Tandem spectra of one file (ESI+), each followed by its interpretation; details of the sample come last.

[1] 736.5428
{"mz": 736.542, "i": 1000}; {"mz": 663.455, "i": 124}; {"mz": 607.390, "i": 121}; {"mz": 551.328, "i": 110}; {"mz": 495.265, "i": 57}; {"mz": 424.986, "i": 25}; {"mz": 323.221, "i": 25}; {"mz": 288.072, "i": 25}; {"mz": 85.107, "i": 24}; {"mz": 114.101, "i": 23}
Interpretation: Formula candidates: C46H75NO4P+ (score 0.46, explains 70%). RT 17.7 min. CE 21.

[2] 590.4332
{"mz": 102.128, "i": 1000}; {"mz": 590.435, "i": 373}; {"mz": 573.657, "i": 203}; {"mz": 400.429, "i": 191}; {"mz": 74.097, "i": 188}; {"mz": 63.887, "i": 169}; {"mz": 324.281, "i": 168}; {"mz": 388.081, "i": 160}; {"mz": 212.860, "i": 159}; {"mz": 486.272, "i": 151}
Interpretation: Formula candidates: C35H61NO4P+ (score 0.23, explains 43%). RT 18.3 min. CE 21.

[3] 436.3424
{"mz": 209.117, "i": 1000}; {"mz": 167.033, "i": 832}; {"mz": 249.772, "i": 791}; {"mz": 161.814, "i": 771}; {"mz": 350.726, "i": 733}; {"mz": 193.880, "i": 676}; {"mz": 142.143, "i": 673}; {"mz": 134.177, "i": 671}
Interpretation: Tentative composition C26H46NO4+. Much of the strong signal is not assigned to this ion. The spectrum may be mixed. RT 18.5 min. CE 21.

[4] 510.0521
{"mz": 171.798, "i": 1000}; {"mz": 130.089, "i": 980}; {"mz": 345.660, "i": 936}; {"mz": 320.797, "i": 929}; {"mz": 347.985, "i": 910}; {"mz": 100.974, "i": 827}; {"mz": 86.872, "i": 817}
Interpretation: Likely inorganic or metal-containing ion. Confidence 0.65. RT 18.5 min. CE 21.

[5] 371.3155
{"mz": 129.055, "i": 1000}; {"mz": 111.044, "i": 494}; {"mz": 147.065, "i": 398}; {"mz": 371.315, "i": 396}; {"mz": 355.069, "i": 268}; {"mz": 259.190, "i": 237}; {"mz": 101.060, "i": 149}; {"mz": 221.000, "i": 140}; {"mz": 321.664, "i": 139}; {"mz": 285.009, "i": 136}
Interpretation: Likely Di(2-ethylhexyl) adipate, CCCCC(CC)COC(=O)CCCCC(=O)OCC(CC)CCCC (C22H42O4, [M+H]+). Likely class: Fatty Acyls. Confidence 0.87. RT 19.5 min. CE 21.
Peak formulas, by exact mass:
  371.315 = precursor
  259.190 = C14H27O4+
  147.065 = C6H11O4+
  129.055 = C6H9O3+
  111.044 = C6H7O2+
  101.060 = C5H9O2+
Possible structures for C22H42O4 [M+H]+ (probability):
  0.87 Di(2-ethylhexyl) adipate, CCCCC(CC)COC(=O)CCCCC(=O)OCC(CC)CCCC
  0.03 Dioctyl adipate, CCCCCCCCOC(=O)CCCCC(=O)OCCCCCCCC
  0.10 none of these

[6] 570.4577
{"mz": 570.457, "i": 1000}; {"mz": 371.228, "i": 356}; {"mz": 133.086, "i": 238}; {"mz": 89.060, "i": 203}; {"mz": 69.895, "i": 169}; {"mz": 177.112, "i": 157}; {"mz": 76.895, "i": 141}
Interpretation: Ion C29H64NO9+, likely [M+NH4]+ of C29H60O9; structure open. Confidence 0.85. RT 19.7 min. CE 21.
Peak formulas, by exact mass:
  570.457 = precursor
  371.228 = C16H35O9+
  177.112 = C8H17O4+
  133.086 = C6H13O3+
  89.060 = C4H9O2+
Possible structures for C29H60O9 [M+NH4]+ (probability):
  0.24 CCCCCCCCCCCC(C)OCCOCCOCCOCCOCCOCCOCCOCCO
  0.04 CCCCCCCCCCCCCOCCOCCOCCOCCOCCOCCOCCOCCO
  0.03 CCCCCCCCCCC(CC)OCCOCCOCCOCCOCCOCCOCCOCCO (in silico)
  0.69 none of these

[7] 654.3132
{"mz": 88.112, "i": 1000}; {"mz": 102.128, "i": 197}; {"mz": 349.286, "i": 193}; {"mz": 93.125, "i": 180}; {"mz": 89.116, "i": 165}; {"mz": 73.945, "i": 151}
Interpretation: Not annotated. The spectrum may be mixed. RT 20.1 min. CE 21.

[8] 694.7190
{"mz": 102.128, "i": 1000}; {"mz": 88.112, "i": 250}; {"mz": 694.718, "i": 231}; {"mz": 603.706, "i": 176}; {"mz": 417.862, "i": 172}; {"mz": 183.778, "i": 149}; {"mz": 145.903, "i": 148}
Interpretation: Unassigned. RT 20.1 min. CE 21.

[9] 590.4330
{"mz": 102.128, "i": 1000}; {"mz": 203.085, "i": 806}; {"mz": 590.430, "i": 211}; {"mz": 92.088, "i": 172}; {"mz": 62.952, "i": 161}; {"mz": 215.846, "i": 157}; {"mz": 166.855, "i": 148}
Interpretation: Formula candidates: C35H61NO4P+ (score 0.17, explains 54%). The spectrum may be mixed. RT 20.1 min. CE 21.

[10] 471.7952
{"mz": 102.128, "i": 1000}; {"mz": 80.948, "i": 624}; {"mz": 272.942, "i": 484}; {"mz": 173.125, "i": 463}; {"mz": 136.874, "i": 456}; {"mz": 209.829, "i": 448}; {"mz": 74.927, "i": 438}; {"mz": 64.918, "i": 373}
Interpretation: Likely inorganic or metal-containing ion. Confidence 0.65. The spectrum may be mixed. RT 20.3 min. CE 21.

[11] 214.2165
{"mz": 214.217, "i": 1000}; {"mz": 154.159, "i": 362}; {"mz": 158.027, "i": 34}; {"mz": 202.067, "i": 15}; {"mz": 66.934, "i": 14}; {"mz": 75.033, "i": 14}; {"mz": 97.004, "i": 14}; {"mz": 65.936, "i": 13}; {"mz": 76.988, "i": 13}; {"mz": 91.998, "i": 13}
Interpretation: Composition C13H28NO+; not identified further. This scan alone may not settle the call. Confidence 0.93. RT 20.8 min. CE 21.
Peak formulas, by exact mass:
  214.217 = precursor
  154.159 = C10H20N+ (loss of C3H8O)

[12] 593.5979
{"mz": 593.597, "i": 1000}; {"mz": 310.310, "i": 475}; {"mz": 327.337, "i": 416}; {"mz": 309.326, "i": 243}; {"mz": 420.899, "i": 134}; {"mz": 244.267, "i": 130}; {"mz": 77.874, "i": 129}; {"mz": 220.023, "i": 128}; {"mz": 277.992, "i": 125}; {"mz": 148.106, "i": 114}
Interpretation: [M+H]+ of C38H76N2O2; a weak lead is CCCCCCCCCCCCCCCCCC(=O)NCCNC(=O)CCCCCCCCCCCCCCCCC or something close to it. Confidence 0.61. RT 20.9 min. CE 21.
Peak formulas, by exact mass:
  593.597 = precursor
  327.337 = C20H43N2O+
  310.310 = C20H40NO+
  309.326 = C20H41N2+
Possible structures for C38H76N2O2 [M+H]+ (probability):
  0.61 CCCCCCCCCCCCCCCCCC(=O)NCCNC(=O)CCCCCCCCCCCCCCCCC
  0.06 CC(C)CCCCCCCCCCCCCCC(=O)NCCNC(=O)CCCCCCCCCCCCCCC(C)C
  0.33 none of these

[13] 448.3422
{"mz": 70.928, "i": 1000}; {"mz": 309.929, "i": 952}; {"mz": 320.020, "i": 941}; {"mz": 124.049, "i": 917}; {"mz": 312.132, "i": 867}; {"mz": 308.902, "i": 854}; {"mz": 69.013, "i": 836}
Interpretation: Tentative composition C27H46NO4+. Much of the strong signal is not assigned to this ion. RT 21.1 min. CE 21.

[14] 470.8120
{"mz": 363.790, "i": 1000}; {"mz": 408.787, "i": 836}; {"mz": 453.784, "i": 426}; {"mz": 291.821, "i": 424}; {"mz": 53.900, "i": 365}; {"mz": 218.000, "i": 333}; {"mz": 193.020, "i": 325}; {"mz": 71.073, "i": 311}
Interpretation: Likely inorganic or metal-containing ion. Confidence 0.65. RT 21.8 min. CE 21.

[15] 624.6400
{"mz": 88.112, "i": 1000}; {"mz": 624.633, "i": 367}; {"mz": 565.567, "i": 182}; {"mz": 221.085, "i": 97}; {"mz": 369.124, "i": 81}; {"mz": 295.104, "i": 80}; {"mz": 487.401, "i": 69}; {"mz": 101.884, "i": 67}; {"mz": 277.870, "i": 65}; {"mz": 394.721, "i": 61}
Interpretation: Mass differences fit C3H9N to 565.567. RT 21.8 min. CE 21.

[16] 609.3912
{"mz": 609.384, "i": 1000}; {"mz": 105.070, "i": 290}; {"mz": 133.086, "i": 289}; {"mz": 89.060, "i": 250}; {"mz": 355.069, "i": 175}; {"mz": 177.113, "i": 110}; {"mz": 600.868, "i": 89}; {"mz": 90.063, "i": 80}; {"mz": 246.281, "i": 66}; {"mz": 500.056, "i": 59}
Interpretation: No annotation. RT 21.9 min. CE 21.

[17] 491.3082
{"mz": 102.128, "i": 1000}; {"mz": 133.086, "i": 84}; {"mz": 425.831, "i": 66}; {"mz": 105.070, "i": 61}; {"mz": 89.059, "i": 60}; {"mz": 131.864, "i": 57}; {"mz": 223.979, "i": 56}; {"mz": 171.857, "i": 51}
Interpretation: No annotation. RT 21.9 min. CE 21.

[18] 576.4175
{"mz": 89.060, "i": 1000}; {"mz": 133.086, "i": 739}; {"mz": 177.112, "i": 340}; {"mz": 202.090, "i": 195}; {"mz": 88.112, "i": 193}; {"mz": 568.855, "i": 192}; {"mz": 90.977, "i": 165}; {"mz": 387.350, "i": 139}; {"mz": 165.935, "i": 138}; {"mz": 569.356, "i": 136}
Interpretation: No annotation. RT 22.0 min. CE 21.

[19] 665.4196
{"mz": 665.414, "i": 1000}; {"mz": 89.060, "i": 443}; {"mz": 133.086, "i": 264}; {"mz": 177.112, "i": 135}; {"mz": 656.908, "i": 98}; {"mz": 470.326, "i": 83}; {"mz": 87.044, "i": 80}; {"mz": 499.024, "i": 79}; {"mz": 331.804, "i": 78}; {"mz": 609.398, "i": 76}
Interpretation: Not annotated. RT 22.1 min. CE 21.

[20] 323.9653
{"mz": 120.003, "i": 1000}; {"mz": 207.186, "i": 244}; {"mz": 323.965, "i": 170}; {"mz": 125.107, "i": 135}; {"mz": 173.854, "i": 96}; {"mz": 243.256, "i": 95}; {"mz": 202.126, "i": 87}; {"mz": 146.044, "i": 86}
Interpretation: No confident match or formula. RT 22.2 min. CE 21.

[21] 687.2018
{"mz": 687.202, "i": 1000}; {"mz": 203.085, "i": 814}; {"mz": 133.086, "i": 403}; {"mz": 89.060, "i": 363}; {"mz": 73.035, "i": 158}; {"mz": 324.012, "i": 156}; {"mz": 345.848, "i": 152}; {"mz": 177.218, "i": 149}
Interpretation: Unknown. The spectrum may be mixed. RT 22.3 min. CE 21.

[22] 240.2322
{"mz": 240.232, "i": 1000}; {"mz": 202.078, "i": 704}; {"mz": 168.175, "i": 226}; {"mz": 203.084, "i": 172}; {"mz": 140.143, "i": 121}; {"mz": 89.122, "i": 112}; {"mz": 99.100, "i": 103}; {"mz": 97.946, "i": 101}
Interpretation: Composition C15H30NO+; not identified further. This scan alone may not settle the call. RT 22.3 min. CE 21.

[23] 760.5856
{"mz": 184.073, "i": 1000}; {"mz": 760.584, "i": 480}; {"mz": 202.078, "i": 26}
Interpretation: Ion C42H83NO8P+, likely [M+H]+ of C42H82NO8P; structure open. Likely class: Glycerophospholipids. Confidence 0.95. The spectrum may be mixed. RT 22.3 min. CE 21.
Peak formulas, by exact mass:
  760.584 = precursor
  184.073 = C5H15NO4P+

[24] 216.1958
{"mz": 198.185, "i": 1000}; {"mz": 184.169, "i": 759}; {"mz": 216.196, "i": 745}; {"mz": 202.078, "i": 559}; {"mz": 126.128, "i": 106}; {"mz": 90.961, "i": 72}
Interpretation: Ion C12H26NO2+, likely [M+H]+ of C12H25NO2; structure open. Confidence 0.83. RT 22.3 min. CE 21.
Peak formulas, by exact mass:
  216.196 = precursor
  198.185 = C12H24NO+ (loss of H2O)
  184.169 = C11H22NO+ (loss of CH4O)
  126.128 = C8H16N+ (loss of C4H10O2)

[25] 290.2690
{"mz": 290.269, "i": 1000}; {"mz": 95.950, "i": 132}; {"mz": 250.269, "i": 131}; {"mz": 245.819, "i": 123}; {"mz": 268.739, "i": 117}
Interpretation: Tentative composition C16H36NO3+. RT 22.4 min. CE 21.

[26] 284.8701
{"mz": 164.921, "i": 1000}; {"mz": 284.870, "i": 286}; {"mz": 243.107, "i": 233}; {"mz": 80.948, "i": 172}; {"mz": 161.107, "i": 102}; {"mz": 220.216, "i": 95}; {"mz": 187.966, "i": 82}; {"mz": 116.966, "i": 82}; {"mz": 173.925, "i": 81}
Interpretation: Likely inorganic or metal-containing ion. Confidence 0.65. The spectrum may be mixed. RT 22.4 min. CE 21.

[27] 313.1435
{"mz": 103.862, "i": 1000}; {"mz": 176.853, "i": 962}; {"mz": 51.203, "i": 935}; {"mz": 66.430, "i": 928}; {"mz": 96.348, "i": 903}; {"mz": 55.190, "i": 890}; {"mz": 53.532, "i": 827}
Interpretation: Tentative composition C19H21O4+. This scan alone may not settle the call. Much of the strong signal is not assigned to this ion. RT 22.5 min. CE 21.

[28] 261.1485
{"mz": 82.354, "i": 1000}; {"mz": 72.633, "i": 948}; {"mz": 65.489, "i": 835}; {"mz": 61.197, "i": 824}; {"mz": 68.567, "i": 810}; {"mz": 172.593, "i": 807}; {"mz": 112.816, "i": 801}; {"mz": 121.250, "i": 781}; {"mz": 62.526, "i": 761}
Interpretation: Composition C16H21O3+; not identified further. This ion alone may not settle the call. Much of the strong signal is not assigned to this ion. RT 22.5 min. CE 21.

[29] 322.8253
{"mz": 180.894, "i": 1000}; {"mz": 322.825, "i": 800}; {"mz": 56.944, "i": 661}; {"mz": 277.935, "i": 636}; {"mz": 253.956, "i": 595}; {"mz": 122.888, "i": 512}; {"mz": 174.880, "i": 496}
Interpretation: Likely inorganic or metal-containing ion. Confidence 0.65. RT 22.7 min. CE 21.

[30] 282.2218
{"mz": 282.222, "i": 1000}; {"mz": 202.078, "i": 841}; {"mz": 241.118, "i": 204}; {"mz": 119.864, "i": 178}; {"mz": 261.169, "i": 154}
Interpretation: Tentative composition C20H28N+. Much of the strong signal is not assigned to this ion. RT 22.7 min. CE 21.

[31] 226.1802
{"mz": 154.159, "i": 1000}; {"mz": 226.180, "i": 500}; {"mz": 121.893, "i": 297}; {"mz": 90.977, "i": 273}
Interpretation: Ion C13H24NO2+, likely [M+H]+ of C13H23NO2; structure open. Confidence 0.74. The spectrum may be mixed. RT 23.1 min. CE 21.
Peak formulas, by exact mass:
  226.180 = precursor
  154.159 = C10H20N+ (loss of C3H4O2)

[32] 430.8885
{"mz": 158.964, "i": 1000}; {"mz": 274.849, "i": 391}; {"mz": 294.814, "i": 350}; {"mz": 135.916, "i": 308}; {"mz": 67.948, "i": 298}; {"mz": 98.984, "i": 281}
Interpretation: Likely inorganic or metal-containing ion. Confidence 0.65. The spectrum may be mixed. RT 23.2 min. CE 21.

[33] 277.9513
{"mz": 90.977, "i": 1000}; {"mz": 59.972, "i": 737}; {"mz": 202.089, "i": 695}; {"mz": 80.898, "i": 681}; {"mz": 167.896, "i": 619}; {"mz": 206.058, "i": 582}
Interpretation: Likely inorganic or metal-containing ion. Confidence 0.65. The spectrum may be mixed. RT 23.3 min. CE 21.

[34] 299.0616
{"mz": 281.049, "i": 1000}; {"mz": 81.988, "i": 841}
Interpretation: Tentative composition C20H12OP+. May be an in-source fragment. The spectrum may be mixed. RT 23.3 min. CE 21.

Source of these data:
Species: Homo sapiens; human cytomegalovirus
MS platform: Thermo Orbitrap Exploris 240
Preparation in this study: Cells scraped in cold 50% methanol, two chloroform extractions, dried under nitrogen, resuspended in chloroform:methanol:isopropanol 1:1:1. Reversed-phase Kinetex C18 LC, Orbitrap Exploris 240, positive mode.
Material: cultured primary fibroblast cells
Strain: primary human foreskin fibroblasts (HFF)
Method: positive mode, reversed phase C18
Time: 72 hours post infection
Treatment: HCMV infection with vehicle (water)
Title: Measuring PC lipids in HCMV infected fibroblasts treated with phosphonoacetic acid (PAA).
